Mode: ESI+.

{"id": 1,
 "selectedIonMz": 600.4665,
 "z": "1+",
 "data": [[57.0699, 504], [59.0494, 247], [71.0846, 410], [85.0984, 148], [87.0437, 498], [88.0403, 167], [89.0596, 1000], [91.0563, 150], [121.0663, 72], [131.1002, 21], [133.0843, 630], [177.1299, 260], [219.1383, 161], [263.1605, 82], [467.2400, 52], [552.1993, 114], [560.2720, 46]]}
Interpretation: Tentatively Polidocanol, CCCCCCCCCCCCOCCOCCOCCOCCOCCOCCOCCOCCOCCO or a related isomer (C30H62O10, [M+NH4]+). A better scan would help confirm this. (p = 0.58). Elutes at 4.8 min.
Annotated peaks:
  219.1383: C14H19O2+
  89.0596: C4H9O2+
  87.0437: C4H7O2+
  71.0846: C5H11+
  59.0494: C3H7O+
  57.0699: C4H9+
Chance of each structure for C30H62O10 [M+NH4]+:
  Polidocanol, CCCCCCCCCCCCOCCOCCOCCOCCOCCOCCOCCOCCOCCO: 0.58
  none of these: 0.42

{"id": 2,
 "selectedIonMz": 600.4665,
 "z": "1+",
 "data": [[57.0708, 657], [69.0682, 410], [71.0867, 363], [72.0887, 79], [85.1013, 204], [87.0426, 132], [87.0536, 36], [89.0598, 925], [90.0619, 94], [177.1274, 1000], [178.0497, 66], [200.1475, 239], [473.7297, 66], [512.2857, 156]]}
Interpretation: Tentatively Polidocanol, CCCCCCCCCCCCOCCOCCOCCOCCOCCOCCOCCOCCOCCO or a related isomer (C30H62O10, [M+NH4]+). A better scan would help confirm this. (p = 0.58). Elutes at 4.8 min.
Annotated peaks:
  178.0497: C9H8NO3+
  177.1274: C12H17O+
  89.0598: C4H9O2+
  85.1013: C6H13+
  57.0708: C4H9+
Chance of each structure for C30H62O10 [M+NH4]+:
  Polidocanol, CCCCCCCCCCCCOCCOCCOCCOCCOCCOCCOCCOCCOCCO: 0.58
  none of these: 0.42

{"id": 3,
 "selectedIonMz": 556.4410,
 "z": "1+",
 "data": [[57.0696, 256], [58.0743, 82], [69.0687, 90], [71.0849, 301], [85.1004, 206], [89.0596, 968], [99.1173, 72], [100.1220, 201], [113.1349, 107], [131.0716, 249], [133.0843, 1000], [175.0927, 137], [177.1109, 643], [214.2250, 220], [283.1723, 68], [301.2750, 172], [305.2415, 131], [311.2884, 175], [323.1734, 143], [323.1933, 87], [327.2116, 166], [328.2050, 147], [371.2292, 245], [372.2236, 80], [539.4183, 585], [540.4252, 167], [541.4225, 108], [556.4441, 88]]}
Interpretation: The ion is C28H62NO9+. A better scan would help confirm this. Elutes at 4.8 min.

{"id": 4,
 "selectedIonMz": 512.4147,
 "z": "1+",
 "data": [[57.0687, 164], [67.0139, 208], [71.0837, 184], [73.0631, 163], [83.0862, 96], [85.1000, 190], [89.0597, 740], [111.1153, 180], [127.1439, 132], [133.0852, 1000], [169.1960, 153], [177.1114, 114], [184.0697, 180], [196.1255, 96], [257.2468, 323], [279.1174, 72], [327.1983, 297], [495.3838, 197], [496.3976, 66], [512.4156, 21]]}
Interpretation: Tentatively Dodecylheptaglycol, CCCCCCCCCCCCOCCOCCOCCOCCOCCOCCOCCO or a related isomer (C26H54O8, [M+NH4]+). (p = 0.68). Elutes at 4.8 min.
Annotated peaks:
  512.4156: C26H58NO8+ (precursor)
  257.2468: C16H33O2+
  177.1114: C8H17O4+
  169.1960: C12H25+
  133.0852: C6H13O3+
  89.0597: C4H9O2+
  83.0862: C6H11+
Chance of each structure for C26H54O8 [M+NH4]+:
  Dodecylheptaglycol, CCCCCCCCCCCCOCCOCCOCCOCCOCCOCCOCCO: 0.68
  none of these: 0.32

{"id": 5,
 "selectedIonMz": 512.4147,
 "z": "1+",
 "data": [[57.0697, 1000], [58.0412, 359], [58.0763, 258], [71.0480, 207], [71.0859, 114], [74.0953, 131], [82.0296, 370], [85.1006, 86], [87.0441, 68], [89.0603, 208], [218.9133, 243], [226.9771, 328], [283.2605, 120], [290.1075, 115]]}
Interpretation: Tentative composition C26H58NO8+. (p = 0.74). Elutes at 4.8 min.
Annotated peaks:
  89.0603: C4H9O2+
  87.0441: C4H7O2+
  85.1006: C6H13+
  71.0859: C5H11+
  57.0697: C4H9+

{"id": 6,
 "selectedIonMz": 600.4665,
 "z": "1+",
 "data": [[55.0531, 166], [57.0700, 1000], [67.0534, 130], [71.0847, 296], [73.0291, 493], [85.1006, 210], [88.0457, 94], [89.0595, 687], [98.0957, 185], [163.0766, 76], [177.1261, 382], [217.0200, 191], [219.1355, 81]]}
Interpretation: Likely Polidocanol, CCCCCCCCCCCCOCCOCCOCCOCCOCCOCCOCCOCCOCCO or a close isomer (C30H62O10, [M+NH4]+). Likely class: Organooxygen compounds. (p = 0.73). Elutes at 4.8 min.
Annotated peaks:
  217.0200: C4H9O10+
  89.0595: C4H9O2+
  85.1006: C6H13+
  73.0291: C3H5O2+
  71.0847: C5H11+
  67.0534: C5H7+
  57.0700: C4H9+
Chance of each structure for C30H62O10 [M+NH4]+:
  Polidocanol, CCCCCCCCCCCCOCCOCCOCCOCCOCCOCCOCCOCCOCCO: 0.73
  CCCCCCCCOCCOCCOCCOCCOCCOCCOCCOCCOCCOCCCC: 0.03
  none of these: 0.24

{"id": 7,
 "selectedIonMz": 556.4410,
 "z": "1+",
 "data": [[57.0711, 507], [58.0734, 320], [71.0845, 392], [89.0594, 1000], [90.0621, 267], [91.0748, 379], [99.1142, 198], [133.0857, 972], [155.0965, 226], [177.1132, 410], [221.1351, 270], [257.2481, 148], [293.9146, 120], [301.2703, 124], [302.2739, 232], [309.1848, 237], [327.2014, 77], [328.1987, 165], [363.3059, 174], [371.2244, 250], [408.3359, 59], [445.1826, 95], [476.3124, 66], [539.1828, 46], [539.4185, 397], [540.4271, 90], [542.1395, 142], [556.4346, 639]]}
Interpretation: Small ions: 91.0748 C4H11O2+, 89.0594 C4H9O2+. Possible markers: 89.0594 (polyethylene glycol unit). Elutes at 4.8 min.

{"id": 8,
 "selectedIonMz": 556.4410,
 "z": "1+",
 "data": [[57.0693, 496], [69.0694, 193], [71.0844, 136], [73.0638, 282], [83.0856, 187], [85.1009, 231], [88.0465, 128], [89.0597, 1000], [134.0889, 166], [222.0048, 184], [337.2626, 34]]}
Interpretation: Tentatively Octaethylene glycol monododecyl ether, CCCCCCCCCCCCOCCOCCOCCOCCOCCOCCOCCOCCO or a related isomer (C28H58O9, [M+NH4]+). Likely class: Organooxygen compounds. (p = 0.70). Elutes at 4.8 min.
Annotated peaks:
  89.0597: C4H9O2+
  85.1009: C6H13+
  83.0856: C6H11+
  73.0638: C4H9O+
  69.0694: C5H9+
  57.0693: C4H9+
Chance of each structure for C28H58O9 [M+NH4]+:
  Octaethylene glycol monododecyl ether, CCCCCCCCCCCCOCCOCCOCCOCCOCCOCCOCCOCCO: 0.70
  none of these: 0.30

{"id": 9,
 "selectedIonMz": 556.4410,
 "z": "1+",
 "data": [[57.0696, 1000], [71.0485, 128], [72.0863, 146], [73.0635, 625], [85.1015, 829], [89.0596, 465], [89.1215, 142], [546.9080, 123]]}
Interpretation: Tentatively Octaethylene glycol monododecyl ether, CCCCCCCCCCCCOCCOCCOCCOCCOCCOCCOCCOCCO or a related isomer (C28H58O9, [M+NH4]+). Likely class: Organooxygen compounds. (p = 0.68). Elutes at 4.8 min.
Annotated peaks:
  89.0596: C4H9O2+
  85.1015: C6H13+
  71.0485: C4H7O+
  57.0696: C4H9+
Chance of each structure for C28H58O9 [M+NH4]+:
  Octaethylene glycol monododecyl ether, CCCCCCCCCCCCOCCOCCOCCOCCOCCOCCOCCOCCO: 0.68
  CCCCCCCCCCOCCOCCOCCOCCOCCOCCOCCOCCOCC: 0.03
  none of these: 0.29

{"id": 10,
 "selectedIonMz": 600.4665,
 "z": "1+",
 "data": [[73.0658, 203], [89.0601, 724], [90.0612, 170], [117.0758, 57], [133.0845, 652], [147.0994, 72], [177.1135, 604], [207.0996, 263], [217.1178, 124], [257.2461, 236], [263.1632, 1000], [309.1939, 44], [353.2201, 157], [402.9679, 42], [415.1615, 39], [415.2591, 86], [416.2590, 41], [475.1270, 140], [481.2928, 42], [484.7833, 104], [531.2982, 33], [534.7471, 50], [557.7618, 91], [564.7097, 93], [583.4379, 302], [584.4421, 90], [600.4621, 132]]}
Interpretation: Tentatively Polidocanol, CCCCCCCCCCCCOCCOCCOCCOCCOCCOCCOCCOCCOCCO or a related isomer (C30H62O10, [M+NH4]+). Elutes at 4.8 min.

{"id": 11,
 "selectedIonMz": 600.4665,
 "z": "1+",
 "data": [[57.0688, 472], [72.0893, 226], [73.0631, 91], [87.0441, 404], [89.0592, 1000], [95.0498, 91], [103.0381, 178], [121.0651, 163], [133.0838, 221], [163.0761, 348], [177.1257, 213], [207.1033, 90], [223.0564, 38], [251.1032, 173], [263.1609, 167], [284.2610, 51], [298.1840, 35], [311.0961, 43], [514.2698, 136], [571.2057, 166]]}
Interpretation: Tentatively Polidocanol, CCCCCCCCCCCCOCCOCCOCCOCCOCCOCCOCCOCCOCCO or a related isomer (C30H62O10, [M+NH4]+). A better scan would help confirm this. (p = 0.58). Elutes at 4.8 min.
Annotated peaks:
  163.0761: C10H11O2+
  121.0651: C8H9O+
  103.0381: C4H7O3+
  95.0498: C6H7O+
  89.0592: C4H9O2+
  87.0441: C4H7O2+
  57.0688: C4H9+
Chance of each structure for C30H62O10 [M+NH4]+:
  Polidocanol, CCCCCCCCCCCCOCCOCCOCCOCCOCCOCCOCCOCCOCCO: 0.58
  CCCCCCOCCOCCOCCOCCOCCOCCOCCOCCOCCOCCCCCC: 0.10
  none of these: 0.32

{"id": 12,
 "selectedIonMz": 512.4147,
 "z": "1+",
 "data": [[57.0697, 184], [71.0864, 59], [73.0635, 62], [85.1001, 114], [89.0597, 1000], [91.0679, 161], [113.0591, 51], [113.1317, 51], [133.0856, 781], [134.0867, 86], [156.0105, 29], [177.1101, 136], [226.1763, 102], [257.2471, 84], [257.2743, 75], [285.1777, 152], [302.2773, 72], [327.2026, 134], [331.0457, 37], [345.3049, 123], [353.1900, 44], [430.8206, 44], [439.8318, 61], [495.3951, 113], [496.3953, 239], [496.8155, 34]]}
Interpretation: Ion C26H58NO8+, likely [M+NH4]+ of C26H54O8; structure open. A better scan would help confirm this. (p = 0.75). Elutes at 4.9 min.
Annotated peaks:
  327.2026: C14H31O8+
  257.2471: C16H33O2+
  133.0856: C6H13O3+
  113.1317: C8H17+
  113.0591: C6H9O2+
  89.0597: C4H9O2+
  71.0864: C5H11+
  57.0697: C4H9+
Chance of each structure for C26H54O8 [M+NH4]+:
  Dodecylheptaglycol, CCCCCCCCCCCCOCCOCCOCCOCCOCCOCCOCCO: 0.31
  CCCCCCOCCOCCOCCOCCOCCOCCOCCOCCCCCC: 0.04
  none of these: 0.65

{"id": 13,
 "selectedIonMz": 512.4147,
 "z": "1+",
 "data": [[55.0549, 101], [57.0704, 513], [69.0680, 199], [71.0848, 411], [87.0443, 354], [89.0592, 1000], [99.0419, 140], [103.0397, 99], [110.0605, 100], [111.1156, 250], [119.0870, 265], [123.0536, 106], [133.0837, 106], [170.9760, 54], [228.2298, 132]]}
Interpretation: Ion C26H58NO8+, likely [M+NH4]+ of C26H54O8; structure open. Likely class: Organooxygen compounds. (p = 0.87). Elutes at 4.9 min.
Annotated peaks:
  103.0397: C4H7O3+
  89.0592: C4H9O2+
  87.0443: C4H7O2+
  71.0848: C5H11+
  57.0704: C4H9+
  55.0549: C4H7+
Chance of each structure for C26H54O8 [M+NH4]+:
  Dodecylheptaglycol, CCCCCCCCCCCCOCCOCCOCCOCCOCCOCCOCCO: 0.53
  none of these: 0.47

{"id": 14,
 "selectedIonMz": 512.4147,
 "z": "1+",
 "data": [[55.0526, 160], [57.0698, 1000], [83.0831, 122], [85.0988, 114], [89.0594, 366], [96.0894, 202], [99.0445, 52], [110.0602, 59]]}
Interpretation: Tentative composition C26H58NO8+. (p = 0.64). Elutes at 4.9 min.
Annotated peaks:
  99.0445: C5H7O2+
  89.0594: C4H9O2+
  57.0698: C4H9+
Chance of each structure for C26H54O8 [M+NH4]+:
  Dodecylheptaglycol, CCCCCCCCCCCCOCCOCCOCCOCCOCCOCCOCCO: 0.28
  CC(C)(C)CCOCCOCCOCCOCCOCCOCCOCCOCCC(C)(C)C: 0.03
  none of these: 0.69

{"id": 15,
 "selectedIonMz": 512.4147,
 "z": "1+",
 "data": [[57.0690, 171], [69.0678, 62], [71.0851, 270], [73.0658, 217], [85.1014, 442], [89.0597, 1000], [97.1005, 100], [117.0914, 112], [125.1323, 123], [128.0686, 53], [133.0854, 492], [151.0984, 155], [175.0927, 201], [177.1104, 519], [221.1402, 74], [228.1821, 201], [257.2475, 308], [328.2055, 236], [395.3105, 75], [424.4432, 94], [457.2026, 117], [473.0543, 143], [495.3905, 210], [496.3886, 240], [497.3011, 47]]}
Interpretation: Ion C26H58NO8+, likely [M+NH4]+ of C26H54O8; structure open. A better scan would help confirm this. (p = 0.75). Elutes at 4.9 min.
Annotated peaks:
  495.3905: C26H55O8+ (loss of NH3)
  257.2475: C16H33O2+
  151.0984: C9H13NO+•
  133.0854: C6H13O3+
  125.1323: C9H17+
  117.0914: C6H13O2+
  97.1005: C7H13+
  89.0597: C4H9O2+
  85.1014: C6H13+
  71.0851: C5H11+
  57.0690: C4H9+
Chance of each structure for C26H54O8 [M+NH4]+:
  Dodecylheptaglycol, CCCCCCCCCCCCOCCOCCOCCOCCOCCOCCOCCO: 0.31
  CCCCCCOCCOCCOCCOCCOCCOCCOCCOCCCCCC: 0.04
  none of these: 0.65

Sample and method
Organism or sample type: Tunicata
Instrument: 6545 Q-TOF LC/MS
Preparation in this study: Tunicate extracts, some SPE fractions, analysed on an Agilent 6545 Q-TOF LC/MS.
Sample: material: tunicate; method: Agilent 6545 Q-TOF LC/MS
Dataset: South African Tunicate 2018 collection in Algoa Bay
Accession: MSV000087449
